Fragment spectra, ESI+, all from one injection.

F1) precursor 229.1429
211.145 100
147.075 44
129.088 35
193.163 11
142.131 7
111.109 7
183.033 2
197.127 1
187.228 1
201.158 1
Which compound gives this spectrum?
Ion formula probably C12H21O4+. A better scan would help confirm this. Much of the strong signal is not assigned to this ion. It comes off at 309 s.

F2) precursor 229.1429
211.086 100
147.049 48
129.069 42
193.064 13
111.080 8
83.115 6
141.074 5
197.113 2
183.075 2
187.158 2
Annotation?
Ion formula probably C12H21O4+. A better scan would help confirm this. Much of the strong signal is not assigned to this ion. It comes off at 462 s.

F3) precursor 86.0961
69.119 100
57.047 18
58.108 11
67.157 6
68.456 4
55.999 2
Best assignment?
Ion formula probably C5H12N+. A better scan would help confirm this. Much of the strong signal is not assigned to this ion. It comes off at 287 s.

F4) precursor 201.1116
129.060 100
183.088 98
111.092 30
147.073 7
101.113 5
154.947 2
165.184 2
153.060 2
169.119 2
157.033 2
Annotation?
Ion formula probably C10H17O4+. A better scan would help confirm this. Much of the strong signal is not assigned to this ion. It comes off at 416 s.

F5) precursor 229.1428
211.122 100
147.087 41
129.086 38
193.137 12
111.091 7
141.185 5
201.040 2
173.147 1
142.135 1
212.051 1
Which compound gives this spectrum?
Ion formula probably C12H21O4+. A better scan would help confirm this. Much of the strong signal is not assigned to this ion. It comes off at 416 s.

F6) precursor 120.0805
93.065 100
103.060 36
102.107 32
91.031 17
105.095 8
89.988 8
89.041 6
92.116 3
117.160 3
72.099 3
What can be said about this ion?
Ion formula probably C8H10N+. A better scan would help confirm this. Much of the strong signal is not assigned to this ion. It comes off at 496 s.

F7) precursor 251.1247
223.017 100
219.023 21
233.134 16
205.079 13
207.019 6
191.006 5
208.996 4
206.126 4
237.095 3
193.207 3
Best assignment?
Ion formula probably C12H20NaO4+. Another ion of the same compound would help confirm this. Much of the strong signal is not assigned to this ion. It comes off at 541 s.

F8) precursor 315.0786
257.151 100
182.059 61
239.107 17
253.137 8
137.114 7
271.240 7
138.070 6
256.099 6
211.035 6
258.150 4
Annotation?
Ion formula probably C10H16N2NaO8+. A better scan would help confirm this. Much of the strong signal is not assigned to this ion. It comes off at 122 s.

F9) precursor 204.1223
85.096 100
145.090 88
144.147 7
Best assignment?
Ion formula C9H18NO4+; adduct and structure open. A better scan would help confirm this. Much of the strong signal is not assigned to this ion. It comes off at 120 s.

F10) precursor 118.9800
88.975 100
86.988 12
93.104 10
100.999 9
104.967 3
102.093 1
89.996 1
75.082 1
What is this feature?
Reads as inorganic or metal-containing ion. A better scan would help confirm this. It comes off at 498 s.

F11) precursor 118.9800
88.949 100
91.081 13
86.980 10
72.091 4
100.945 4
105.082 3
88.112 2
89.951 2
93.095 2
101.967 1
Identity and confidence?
Reads as inorganic or metal-containing ion. A better scan would help confirm this. It comes off at 520 s.

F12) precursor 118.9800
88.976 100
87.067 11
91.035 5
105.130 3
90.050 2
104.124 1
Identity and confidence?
Reads as inorganic or metal-containing ion. A better scan would help confirm this. It comes off at 563 s.

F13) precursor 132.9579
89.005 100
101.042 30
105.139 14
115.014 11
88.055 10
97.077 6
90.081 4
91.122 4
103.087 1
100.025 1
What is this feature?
Reads as inorganic or metal-containing ion. A better scan would help confirm this. It comes off at 459 s.

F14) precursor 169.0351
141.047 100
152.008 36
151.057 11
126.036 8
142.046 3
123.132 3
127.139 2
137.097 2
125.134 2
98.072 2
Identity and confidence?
Ion formula probably C5H5N4O3+. A better scan would help confirm this. Much of the strong signal is not assigned to this ion. It comes off at 184 s.

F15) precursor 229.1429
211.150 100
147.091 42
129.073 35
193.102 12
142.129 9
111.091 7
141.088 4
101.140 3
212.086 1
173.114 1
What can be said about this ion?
Ion formula C12H21O4+; adduct and structure open. A better scan would help confirm this. Much of the strong signal is not assigned to this ion. It comes off at 285 s.

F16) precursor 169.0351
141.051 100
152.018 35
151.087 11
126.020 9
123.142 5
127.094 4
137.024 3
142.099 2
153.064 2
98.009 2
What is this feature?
Ion formula C5H5N4O3+; adduct and structure open. A better scan would help confirm this. Much of the strong signal is not assigned to this ion. It comes off at 222 s.

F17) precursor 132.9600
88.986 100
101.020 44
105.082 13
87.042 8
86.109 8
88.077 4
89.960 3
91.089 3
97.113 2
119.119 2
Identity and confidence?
Reads as inorganic or metal-containing ion. A better scan would help confirm this. It comes off at 561 s.

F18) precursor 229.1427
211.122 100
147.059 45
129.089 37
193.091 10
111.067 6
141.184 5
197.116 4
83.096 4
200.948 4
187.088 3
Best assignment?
Ion formula C12H21O4+; adduct and structure open. A better scan would help confirm this. Much of the strong signal is not assigned to this ion. It comes off at 550 s.

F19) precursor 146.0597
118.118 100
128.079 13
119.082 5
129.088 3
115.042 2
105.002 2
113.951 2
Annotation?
Ion formula probably C9H8NO+. A better scan would help confirm this. Much of the strong signal is not assigned to this ion. It comes off at 538 s.

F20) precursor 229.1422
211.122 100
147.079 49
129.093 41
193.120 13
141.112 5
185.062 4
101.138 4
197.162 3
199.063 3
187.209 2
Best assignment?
Ion formula probably C12H21O4+. A better scan would help confirm this. Much of the strong signal is not assigned to this ion. It comes off at 522 s.

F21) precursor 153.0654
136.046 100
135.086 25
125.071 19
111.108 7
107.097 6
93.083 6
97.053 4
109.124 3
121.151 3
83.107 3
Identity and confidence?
C7H9N2O2+; most likely C7H8N2O2 as [M+H]+. No structure assigned. Much of the strong signal is not assigned to this ion. It comes off at 462 s.

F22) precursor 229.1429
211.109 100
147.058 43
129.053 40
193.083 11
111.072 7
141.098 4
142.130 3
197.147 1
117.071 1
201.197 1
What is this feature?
Ion formula C12H21O4+; adduct and structure open. A better scan would help confirm this. Much of the strong signal is not assigned to this ion. It comes off at 356 s.

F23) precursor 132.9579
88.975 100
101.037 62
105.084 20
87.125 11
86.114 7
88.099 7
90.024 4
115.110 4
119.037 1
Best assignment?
Reads as inorganic or metal-containing ion. A better scan would help confirm this. It comes off at 577 s.

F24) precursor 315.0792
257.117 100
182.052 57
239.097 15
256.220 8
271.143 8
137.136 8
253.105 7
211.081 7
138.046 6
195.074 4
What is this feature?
Ion formula C10H16N2NaO8+; adduct and structure open. A better scan would help confirm this. Much of the strong signal is not assigned to this ion. It comes off at 237 s.

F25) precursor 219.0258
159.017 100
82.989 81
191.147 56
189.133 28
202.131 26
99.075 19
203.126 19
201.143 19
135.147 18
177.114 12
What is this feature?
Reads as inorganic or metal-containing ion. A better scan would help confirm this. It comes off at 126 s.

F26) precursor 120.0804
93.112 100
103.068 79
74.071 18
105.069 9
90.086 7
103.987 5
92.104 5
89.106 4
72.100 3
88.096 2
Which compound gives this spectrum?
Ion formula probably C8H10N+. A better scan would help confirm this. Much of the strong signal is not assigned to this ion. It comes off at 469 s.

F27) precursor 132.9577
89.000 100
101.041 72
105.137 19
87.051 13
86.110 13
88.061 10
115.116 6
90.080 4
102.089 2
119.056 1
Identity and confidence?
Reads as inorganic or metal-containing ion. A better scan would help confirm this. It comes off at 542 s.

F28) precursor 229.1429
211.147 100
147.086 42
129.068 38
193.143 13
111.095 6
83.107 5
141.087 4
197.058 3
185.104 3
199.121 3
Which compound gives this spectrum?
Ion formula probably C12H21O4+. A better scan would help confirm this. Much of the strong signal is not assigned to this ion. It comes off at 491 s.

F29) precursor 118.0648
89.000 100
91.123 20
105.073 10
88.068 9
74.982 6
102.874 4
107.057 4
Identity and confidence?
Ion formula probably C8H8N+. A better scan would help confirm this. Much of the strong signal is not assigned to this ion. It comes off at 530 s.

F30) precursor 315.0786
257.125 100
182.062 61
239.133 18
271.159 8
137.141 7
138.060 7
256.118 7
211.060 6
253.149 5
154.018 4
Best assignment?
Ion formula probably C10H16N2NaO8+. A better scan would help confirm this. Much of the strong signal is not assigned to this ion. It comes off at 146 s.

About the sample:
Sample origin: Homo sapiens
Instrument: LTQ Orbitrap Velos (Thermo Scientific)
Preparation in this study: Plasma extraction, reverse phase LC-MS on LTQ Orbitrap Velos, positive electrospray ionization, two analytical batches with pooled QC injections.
Material: maternal plasma
Data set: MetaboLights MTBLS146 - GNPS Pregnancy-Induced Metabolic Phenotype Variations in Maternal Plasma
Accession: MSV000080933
